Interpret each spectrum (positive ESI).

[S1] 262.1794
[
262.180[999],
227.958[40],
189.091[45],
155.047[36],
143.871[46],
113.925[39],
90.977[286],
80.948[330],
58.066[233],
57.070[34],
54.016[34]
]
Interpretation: Ion formula C16H24NO2+; adduct and structure open. A better scan would help confirm this. It comes off at 8.2 min.

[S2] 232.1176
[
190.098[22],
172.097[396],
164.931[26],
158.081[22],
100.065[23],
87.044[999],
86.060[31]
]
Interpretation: Tentatively 2-[acetyl(2-acetyloxyethyl)amino]ethyl acetate, CC(=O)OCCN(CCOC(C)=O)C(C)=O (C10H17NO5, [M+H]+). Estimated probability 0.51. It comes off at 8.3 min.
Peaks: 172.097 C8H14NO3+ (C2H4O2 lost); 87.044 C4H7O2+ (C6H11NO3 lost)
Candidates for C10H17NO5 [M+H]+, with the chance of each: 0.51 2-[acetyl(2-acetyloxyethyl)amino]ethyl acetate, CC(=O)OCCN(CCOC(C)=O)C(C)=O; 0.49 none of these

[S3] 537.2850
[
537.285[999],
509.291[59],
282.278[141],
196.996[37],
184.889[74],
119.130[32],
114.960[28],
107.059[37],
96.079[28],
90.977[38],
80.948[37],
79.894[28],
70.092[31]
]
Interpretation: Ion formula probably C33H37N4O3+. A better scan would help confirm this. It comes off at 8.2 min.

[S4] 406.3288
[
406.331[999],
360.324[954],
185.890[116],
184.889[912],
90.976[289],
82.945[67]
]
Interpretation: Ion formula C23H45NNaO3+; adduct and structure open. This ion alone may not settle the call. It comes off at 8.3 min.

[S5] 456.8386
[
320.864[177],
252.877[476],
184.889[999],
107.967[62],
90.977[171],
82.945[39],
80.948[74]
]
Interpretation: Likely inorganic or metal-containing ion. Estimated probability 0.80. It comes off at 8.3 min.

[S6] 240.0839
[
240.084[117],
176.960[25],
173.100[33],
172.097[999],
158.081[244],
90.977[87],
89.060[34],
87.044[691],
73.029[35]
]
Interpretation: Ion C9H15NNaO5+, likely [M+Na]+ of C9H15NO5; structure open. This ion alone may not settle the call. Estimated probability 0.72. It comes off at 8.3 min.
Peaks: 240.084 C9H15NNaO5+ precursor; 172.097 C8H14NO3+ (CHNaO2 lost); 158.081 C7H12NO3+ (C2H3NaO2 lost); 87.044 C4H7O2+ (C5H8NNaO3 lost)

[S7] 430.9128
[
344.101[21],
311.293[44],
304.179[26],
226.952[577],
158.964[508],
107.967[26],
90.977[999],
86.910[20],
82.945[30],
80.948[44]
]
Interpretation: Probably not a sample metabolite as such: salt cluster ion, C6H6O12Na7+. Estimated probability 0.84. It comes off at 8.2 min.

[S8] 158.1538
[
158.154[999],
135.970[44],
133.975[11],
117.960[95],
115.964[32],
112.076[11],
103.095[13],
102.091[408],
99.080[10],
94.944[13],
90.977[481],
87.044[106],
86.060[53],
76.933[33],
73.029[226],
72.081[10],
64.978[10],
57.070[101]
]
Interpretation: Ion formula probably C9H20NO+. It comes off at 8.2 min.

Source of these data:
Sample origin: Mus musculus
Acquired on: Q Exactive
Preparation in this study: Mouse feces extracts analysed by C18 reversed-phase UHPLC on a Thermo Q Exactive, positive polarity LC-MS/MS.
Medium: normal chow diet
Material: feces
Genotype: ob/ob leptin-deficient
Study: SEED - Fpr1
MassIVE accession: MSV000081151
